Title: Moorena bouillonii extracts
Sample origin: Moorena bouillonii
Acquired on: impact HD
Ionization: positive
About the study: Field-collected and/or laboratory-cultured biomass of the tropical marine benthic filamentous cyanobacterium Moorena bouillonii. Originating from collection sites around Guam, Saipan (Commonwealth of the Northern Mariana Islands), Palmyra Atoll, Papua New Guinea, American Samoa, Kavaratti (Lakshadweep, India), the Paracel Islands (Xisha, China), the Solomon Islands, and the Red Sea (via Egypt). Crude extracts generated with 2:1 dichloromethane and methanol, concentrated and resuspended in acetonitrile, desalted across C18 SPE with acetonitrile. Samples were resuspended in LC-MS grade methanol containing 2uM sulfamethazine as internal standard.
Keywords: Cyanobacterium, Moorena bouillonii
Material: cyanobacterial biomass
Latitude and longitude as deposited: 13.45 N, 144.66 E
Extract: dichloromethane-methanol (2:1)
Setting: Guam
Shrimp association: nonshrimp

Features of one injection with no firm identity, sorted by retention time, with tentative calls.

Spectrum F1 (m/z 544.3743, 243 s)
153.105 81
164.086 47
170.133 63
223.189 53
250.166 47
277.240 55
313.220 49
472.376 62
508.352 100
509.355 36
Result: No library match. No formula scored well. Precursor loses 2 H2O to 508.352.

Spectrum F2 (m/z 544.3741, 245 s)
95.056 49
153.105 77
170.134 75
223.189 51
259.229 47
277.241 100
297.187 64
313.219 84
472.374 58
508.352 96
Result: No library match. No formula scored well. Precursor loses 2 H2O to 508.352.

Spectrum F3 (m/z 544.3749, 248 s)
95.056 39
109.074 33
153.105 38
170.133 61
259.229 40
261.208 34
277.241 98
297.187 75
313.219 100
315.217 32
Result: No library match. No formula scored well.
